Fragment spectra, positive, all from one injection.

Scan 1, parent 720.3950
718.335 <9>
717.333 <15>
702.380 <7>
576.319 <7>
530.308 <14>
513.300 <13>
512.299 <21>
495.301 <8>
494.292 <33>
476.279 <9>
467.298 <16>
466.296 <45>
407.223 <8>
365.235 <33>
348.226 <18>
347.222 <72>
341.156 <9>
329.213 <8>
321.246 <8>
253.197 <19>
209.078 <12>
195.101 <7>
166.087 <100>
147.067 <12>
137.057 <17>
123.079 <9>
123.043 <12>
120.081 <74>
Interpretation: Fragments with one fitting formula: 166.087 C9H12NO2+, 120.081 C8H10N+. RT 295 s.

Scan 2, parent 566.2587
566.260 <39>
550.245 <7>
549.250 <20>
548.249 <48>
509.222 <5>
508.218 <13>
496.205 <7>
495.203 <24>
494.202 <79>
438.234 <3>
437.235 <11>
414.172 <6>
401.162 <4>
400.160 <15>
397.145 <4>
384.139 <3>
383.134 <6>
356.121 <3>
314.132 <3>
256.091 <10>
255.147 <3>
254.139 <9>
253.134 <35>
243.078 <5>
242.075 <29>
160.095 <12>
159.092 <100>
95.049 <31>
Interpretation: Fragments with one fitting formula: 159.092 C10H11N2+, 95.049 C6H7O+. RT 287 s.

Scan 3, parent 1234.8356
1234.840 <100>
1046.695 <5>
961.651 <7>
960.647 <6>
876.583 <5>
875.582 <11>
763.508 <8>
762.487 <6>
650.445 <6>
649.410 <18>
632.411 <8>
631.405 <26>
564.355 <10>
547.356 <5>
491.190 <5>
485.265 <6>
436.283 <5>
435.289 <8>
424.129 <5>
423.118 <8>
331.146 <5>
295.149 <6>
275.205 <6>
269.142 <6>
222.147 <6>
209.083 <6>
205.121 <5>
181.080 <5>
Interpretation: Best ion formula, uncertain: C62H112N11O14+. Likely class: Peptidomimetics. (p = 0.81). RT 284 s.
Peak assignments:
  209.083 C12H9N4+
  222.147 C11H18N4O+•
  295.149 C11H23N2O7+
  331.146 C9H23N4O9+
  435.289 C29H39O3+
  436.283 C28H38NO3+
  961.651 C46H89N8O13+
  1234.840 C62H112N11O14+ (precursor)

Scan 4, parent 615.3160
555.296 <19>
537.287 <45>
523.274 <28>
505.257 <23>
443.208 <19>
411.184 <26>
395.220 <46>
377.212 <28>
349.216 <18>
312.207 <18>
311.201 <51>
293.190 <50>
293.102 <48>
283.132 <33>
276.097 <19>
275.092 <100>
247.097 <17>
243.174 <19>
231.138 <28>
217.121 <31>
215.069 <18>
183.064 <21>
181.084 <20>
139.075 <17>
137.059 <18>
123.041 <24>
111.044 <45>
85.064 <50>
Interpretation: Fragments with one fitting formula: 139.075 C8H11O2+, 111.044 C6H7O2+. RT 293 s.

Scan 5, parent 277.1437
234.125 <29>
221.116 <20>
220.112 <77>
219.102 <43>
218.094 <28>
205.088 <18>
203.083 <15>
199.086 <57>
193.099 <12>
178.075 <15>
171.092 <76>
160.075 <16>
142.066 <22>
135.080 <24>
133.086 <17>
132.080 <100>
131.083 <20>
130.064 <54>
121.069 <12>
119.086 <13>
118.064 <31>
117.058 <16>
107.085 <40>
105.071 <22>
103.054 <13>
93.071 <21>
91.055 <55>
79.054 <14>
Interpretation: Fragments with one fitting formula: 171.092 C11H11N2+, 132.080 C9H10N+, 107.085 C8H11+, 103.054 C8H7+, 79.054 C6H7+. RT 266 s.

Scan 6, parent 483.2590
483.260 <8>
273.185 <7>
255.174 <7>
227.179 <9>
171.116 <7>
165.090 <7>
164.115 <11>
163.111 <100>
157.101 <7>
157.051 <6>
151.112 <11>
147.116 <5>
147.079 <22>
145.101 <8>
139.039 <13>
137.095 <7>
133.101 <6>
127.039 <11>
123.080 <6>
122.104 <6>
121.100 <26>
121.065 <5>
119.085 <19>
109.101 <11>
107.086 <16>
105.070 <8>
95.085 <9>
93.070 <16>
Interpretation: Best ion formula, uncertain: C25H39O9+. (p = 0.78). RT 252 s.
Peak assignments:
  93.070 C7H9+
  95.085 C7H11+
  105.070 C8H9+
  107.086 C8H11+
  109.101 C8H13+
  119.085 C9H11+
  121.065 C8H9O+
  121.100 C9H13+
  123.080 C8H11O+
  127.039 C6H7O3+
  133.101 C10H13+
  139.039 C7H7O3+
  145.101 C11H13+
  147.116 C11H15+
  151.112 C10H15O+
  157.101 C12H13+
  163.111 C11H15O+
  171.116 C13H15+
  227.179 C17H23+
  255.174 C18H23O+
  273.185 C18H25O2+
  483.260 C25H39O9+ (precursor)

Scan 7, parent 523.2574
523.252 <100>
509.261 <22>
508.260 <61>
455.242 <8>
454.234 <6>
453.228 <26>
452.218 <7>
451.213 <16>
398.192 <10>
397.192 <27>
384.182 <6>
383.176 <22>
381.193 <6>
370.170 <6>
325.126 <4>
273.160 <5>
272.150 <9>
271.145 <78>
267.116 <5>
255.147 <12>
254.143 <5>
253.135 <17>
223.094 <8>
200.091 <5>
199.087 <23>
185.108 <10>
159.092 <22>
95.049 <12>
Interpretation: Fragments with one fitting formula: 159.092 C10H11N2+, 95.049 C6H7O+. RT 253 s.

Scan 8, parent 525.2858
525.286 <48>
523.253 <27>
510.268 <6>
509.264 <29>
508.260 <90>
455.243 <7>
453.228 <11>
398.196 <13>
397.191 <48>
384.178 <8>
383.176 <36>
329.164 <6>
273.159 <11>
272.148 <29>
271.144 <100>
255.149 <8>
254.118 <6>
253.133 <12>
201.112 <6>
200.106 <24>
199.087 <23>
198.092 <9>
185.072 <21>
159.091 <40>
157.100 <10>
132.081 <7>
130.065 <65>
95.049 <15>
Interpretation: Mass differences fit NH3 to 508.260. Fragments with one fitting formula: 159.091 C10H11N2+, 132.081 C9H10N+, 130.065 C9H8N+, 95.049 C6H7O+. RT 254 s.

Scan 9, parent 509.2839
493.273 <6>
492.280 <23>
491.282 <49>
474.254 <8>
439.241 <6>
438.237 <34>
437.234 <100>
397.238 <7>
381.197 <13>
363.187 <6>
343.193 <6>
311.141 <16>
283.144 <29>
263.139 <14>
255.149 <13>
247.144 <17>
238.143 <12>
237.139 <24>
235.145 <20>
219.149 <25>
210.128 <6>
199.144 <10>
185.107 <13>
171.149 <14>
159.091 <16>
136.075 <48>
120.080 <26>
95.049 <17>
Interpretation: Fragments with one fitting formula: 171.149 C9H19N2O+, 159.091 C10H11N2+, 136.075 C8H10NO+, 120.080 C8H10N+, 95.049 C6H7O+. RT 253 s.

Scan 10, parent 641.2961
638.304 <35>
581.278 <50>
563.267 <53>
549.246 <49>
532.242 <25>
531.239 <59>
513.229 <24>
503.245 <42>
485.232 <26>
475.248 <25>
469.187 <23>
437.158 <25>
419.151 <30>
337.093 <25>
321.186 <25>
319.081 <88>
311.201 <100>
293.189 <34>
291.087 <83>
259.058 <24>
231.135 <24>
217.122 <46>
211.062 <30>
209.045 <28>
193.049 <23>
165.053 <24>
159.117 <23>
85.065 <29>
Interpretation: Fragments with one fitting formula: 159.117 C12H15+, 85.065 C5H9O+. RT 291 s.

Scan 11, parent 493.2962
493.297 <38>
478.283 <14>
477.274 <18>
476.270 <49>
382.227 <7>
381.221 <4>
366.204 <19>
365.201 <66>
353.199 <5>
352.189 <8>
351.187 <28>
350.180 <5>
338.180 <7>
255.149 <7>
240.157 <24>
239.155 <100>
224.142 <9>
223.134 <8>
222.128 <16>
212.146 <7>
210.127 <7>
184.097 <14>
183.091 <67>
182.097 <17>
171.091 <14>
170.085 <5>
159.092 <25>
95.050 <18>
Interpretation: Candidate ion formulas, none certain: C24H41N6O3S+, score 0.39. Mass differences fit NH3 to 476.270. Fragments with one fitting formula: 171.091 C11H11N2+, 159.092 C10H11N2+, 95.050 C6H7O+. RT 260 s.

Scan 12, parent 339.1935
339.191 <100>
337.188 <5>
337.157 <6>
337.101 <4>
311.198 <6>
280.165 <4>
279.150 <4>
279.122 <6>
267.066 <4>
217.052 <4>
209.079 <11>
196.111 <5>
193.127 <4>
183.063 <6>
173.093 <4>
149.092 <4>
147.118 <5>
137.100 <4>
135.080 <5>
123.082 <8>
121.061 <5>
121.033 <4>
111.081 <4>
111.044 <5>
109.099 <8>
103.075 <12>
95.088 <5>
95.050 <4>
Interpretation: Best ion formula, uncertain: C20H28NaO3+. RT 284 s.

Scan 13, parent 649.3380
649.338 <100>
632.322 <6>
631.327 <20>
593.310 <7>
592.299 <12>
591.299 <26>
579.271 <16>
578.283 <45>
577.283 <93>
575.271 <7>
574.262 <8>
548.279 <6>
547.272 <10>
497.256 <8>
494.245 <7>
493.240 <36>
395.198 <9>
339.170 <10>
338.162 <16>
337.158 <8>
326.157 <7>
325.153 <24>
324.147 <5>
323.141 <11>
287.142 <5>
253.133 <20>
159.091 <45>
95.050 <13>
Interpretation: Best ion formula, uncertain: C39H45N4O5+. (p = 0.69). RT 253 s.
Peak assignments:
  95.050 C6H7O+
  159.091 C10H11N2+
  253.133 C16H17N2O+
  287.142 C21H19O+
  323.141 C22H17N3+•
  337.158 C25H21O+
  338.162 C20H22N2O3+•
  339.170 C20H23N2O3+
  493.240 C36H31NO+•
  547.272 C36H37NO4+•
  548.279 C36H38NO4+
  577.283 C37H39NO5+•
  579.271 C35H37N3O5+•
  591.299 C38H41NO5+•
  593.310 C36H41N4O4+ (loss of C3H4O)
  631.327 C39H43N4O4+ (loss of H2O)
  649.338 C39H45N4O5+ (precursor)
Structure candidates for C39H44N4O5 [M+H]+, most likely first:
  C=Cc1c2[nH]c(c1C)C=C1NC(=C3c4[nH]c(c(C)c4C(=O)C3C(=O)OC)C=c3[nH]c(c(C)c3CC)=C2)C(CCC(=O)OCC=CC)C1C, p=0.39
  other, p=0.61

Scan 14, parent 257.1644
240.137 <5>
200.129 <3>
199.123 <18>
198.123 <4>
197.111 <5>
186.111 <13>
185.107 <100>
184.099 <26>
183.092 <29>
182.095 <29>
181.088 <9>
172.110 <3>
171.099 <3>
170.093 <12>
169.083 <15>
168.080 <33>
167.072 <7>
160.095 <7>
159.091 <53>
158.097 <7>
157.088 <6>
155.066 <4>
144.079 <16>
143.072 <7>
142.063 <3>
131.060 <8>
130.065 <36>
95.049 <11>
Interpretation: Best ion formula, uncertain: C16H21N2O+. (p = 0.69). RT 275 s.
Peak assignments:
  95.049 C6H7O+
  130.065 C9H8N+
  131.060 C8H7N2+
  158.097 C11H12N+ (loss of C5H9NO)
  159.091 C10H11N2+ (loss of C6H10O)
  168.080 C12H10N+ (loss of C4H11NO)
  182.095 C13H12N+ (loss of C3H9NO)
  183.092 C12H11N2+ (loss of C4H10O)
  184.099 C12H12N2+•
  185.107 C12H13N2+ (loss of C4H8O)
  199.123 C13H15N2+ (loss of C3H6O)
  240.137 C16H18NO+ (loss of NH3)

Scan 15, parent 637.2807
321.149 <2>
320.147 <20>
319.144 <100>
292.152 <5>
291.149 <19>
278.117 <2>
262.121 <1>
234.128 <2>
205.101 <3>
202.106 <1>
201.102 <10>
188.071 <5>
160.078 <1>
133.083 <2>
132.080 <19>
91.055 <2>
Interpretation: Best ion formula, uncertain: C40H37N4O4+. (p = 0.51). RT 282 s.
Peak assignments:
  132.080 C9H10N+
  188.071 C11H10NO2+
  201.102 C12H13N2O+
  291.149 C19H19N2O+
  319.144 C20H19N2O2+

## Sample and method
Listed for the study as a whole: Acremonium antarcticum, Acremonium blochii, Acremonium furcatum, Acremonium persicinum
Instrument: impact HD
Preparation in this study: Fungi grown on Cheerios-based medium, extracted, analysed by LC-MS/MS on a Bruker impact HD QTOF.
Medium: Cheerios-based medium
Method: LC-MS/MS, Bruker impact HD
Title: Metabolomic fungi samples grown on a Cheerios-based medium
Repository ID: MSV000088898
